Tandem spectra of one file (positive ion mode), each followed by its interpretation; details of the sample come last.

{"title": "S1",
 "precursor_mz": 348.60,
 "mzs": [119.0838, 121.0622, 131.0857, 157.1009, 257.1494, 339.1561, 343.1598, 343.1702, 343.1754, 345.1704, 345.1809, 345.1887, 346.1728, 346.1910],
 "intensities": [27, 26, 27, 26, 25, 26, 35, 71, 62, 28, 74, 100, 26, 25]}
No annotation. Eluted at 899 s.

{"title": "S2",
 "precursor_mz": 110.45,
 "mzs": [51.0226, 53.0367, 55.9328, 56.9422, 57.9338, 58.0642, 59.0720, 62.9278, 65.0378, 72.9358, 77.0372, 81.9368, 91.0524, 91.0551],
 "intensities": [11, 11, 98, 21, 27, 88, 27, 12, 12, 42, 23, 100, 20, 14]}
Unknown. Eluted at 899 s.

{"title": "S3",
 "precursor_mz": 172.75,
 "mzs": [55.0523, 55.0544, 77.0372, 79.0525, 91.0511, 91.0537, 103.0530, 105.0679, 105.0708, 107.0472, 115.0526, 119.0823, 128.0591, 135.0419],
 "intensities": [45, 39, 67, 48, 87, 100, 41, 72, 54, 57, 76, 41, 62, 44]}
No confident match or formula. Eluted at 899 s.

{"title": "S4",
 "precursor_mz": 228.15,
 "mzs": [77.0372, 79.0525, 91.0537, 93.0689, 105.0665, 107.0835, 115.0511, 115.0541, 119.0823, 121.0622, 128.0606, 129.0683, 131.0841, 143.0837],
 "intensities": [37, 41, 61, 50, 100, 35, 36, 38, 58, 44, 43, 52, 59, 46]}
By mass alone: 115.0541 C9H7+. Eluted at 899 s.

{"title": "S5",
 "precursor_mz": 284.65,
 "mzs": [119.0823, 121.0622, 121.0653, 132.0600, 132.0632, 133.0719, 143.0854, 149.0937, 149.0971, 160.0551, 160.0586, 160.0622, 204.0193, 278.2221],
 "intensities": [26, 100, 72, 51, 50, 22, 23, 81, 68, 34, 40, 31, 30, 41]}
No confident match or formula. Eluted at 899 s.

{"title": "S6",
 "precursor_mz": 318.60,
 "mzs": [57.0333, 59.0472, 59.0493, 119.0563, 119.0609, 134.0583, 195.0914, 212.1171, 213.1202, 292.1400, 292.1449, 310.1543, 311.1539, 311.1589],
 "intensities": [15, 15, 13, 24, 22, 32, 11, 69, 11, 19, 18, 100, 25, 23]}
By mass alone: 59.0493 C3H7O+, 57.0333 C3H5O+. Eluted at 899 s.

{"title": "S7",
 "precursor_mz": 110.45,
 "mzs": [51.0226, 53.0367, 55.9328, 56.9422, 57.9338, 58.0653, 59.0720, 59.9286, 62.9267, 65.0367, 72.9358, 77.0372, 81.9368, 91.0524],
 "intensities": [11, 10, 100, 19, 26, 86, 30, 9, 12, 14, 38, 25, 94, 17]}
Not annotated. Eluted at 900 s.

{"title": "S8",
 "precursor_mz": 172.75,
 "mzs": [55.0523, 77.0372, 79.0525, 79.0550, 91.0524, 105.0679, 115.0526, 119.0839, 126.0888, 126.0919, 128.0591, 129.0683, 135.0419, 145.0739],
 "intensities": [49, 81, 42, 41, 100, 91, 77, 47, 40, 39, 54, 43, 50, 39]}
No annotation. Eluted at 900 s.

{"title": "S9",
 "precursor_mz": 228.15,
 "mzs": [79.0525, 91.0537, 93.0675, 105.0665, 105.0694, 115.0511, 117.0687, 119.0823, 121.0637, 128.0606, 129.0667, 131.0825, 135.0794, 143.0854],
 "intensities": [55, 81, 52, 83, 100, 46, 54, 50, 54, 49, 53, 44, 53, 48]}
Unassigned. Eluted at 900 s.

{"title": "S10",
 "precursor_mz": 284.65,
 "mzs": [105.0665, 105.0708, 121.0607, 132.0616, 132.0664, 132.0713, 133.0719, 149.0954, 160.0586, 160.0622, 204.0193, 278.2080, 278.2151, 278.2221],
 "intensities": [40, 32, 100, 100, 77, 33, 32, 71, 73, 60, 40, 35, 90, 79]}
Not annotated. Eluted at 900 s.

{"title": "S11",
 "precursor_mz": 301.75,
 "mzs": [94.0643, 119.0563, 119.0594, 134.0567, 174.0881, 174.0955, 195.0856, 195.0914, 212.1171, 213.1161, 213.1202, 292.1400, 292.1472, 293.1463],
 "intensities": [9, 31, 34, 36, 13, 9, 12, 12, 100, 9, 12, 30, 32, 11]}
Unassigned. Eluted at 900 s.

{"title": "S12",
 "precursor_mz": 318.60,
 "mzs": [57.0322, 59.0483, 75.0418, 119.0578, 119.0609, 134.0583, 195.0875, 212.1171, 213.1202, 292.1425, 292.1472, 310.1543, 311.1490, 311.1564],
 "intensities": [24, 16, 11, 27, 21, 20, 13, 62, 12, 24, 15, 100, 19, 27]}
Not annotated. Eluted at 900 s.

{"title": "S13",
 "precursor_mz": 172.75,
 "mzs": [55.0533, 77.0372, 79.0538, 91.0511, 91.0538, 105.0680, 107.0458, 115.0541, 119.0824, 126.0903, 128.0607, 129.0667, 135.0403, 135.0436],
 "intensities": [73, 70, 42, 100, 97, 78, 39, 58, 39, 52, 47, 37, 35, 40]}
No confident match or formula. Eluted at 900 s.

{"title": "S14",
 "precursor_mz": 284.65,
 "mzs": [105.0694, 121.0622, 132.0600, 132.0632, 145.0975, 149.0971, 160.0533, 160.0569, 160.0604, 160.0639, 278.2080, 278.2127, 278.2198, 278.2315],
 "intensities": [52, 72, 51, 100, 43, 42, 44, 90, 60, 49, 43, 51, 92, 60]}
Unassigned. Eluted at 901 s.

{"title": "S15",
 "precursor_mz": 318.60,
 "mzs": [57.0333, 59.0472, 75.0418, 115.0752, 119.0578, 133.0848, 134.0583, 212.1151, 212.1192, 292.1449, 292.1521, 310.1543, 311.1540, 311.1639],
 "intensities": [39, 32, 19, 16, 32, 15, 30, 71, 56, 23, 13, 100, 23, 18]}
By mass alone: 115.0752 C6H11O2+, 57.0333 C3H5O+. Eluted at 901 s.

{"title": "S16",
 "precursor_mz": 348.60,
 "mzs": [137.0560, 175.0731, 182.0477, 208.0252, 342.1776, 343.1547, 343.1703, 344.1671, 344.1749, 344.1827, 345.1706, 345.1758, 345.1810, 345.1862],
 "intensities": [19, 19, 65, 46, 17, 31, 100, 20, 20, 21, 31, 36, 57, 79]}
No annotation. Eluted at 901 s.

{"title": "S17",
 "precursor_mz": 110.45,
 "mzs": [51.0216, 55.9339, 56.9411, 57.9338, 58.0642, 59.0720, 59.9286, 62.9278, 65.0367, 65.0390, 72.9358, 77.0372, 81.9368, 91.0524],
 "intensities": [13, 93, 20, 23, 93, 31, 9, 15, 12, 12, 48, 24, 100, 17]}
No annotation. Eluted at 901 s.

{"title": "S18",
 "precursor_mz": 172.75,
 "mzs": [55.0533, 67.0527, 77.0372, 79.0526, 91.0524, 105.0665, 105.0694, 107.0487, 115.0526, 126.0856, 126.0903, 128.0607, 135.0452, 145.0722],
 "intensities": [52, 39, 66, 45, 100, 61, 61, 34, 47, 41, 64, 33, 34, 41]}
No annotation. Eluted at 901 s.

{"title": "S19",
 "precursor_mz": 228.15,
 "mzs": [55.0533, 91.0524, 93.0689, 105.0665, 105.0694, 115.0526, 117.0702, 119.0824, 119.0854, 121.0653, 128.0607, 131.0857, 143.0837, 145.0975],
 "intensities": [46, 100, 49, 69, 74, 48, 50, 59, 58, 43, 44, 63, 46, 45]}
By mass alone: 119.0854 C9H11+, 117.0702 C9H9+. Eluted at 901 s.

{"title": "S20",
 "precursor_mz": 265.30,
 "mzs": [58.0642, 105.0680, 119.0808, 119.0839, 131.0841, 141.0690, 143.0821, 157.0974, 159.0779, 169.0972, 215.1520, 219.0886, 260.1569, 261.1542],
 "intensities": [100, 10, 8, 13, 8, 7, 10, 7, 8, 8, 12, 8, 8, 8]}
No annotation. Eluted at 901 s.

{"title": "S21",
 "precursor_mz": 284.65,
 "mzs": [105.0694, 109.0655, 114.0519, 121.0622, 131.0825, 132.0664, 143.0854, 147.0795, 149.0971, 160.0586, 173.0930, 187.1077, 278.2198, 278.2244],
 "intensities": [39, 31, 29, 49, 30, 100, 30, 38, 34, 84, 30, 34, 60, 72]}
Unassigned. Eluted at 901 s.

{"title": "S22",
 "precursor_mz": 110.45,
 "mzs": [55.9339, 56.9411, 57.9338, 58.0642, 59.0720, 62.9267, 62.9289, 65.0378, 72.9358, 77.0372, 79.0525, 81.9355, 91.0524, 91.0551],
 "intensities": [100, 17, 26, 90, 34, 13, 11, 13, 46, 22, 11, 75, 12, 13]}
No annotation. Eluted at 902 s.

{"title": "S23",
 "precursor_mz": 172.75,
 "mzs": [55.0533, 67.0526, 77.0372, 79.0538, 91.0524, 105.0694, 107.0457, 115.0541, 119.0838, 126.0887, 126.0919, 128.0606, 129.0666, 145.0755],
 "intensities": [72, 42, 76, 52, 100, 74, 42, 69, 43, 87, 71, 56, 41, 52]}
Not annotated. Eluted at 902 s.

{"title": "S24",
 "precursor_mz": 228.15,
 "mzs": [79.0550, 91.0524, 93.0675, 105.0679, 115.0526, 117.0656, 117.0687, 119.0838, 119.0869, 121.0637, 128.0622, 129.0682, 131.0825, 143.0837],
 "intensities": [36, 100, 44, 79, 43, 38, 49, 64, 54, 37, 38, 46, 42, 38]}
No confident match or formula. Eluted at 902 s.

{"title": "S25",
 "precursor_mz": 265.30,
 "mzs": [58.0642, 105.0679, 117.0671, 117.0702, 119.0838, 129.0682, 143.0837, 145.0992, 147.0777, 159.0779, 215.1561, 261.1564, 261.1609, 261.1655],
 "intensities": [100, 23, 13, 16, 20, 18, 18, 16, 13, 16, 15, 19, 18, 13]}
No confident match or formula. Eluted at 902 s.

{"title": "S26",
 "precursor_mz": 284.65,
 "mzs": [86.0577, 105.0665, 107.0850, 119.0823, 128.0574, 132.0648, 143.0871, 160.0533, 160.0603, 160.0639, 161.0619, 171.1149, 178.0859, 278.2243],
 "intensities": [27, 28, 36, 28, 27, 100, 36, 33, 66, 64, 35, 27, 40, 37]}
No confident match or formula. Eluted at 902 s.

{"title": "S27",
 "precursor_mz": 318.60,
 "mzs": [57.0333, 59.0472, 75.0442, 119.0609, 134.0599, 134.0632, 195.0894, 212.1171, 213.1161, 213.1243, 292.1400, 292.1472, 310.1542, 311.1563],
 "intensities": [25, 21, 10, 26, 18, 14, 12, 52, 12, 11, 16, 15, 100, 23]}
By mass alone: 75.0442 C3H7O2+, 57.0333 C3H5O+. Eluted at 902 s.

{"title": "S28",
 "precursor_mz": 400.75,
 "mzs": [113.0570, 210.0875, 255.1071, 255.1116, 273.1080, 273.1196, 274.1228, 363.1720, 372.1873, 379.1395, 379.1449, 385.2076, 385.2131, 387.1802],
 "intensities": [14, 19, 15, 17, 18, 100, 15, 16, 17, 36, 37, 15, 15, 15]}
No annotation. Eluted at 902 s.

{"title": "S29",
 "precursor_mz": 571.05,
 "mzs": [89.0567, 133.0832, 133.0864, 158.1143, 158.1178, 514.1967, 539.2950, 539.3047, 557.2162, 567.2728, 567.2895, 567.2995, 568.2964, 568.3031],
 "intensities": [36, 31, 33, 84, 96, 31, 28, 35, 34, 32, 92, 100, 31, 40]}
By mass alone: 158.1178 C8H16NO2+. Eluted at 902 s.

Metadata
Source given for the study: Water
Method: in-house method, reversed-phase LC-HRMS
Material: river water passive sampler extract
Tags: Network
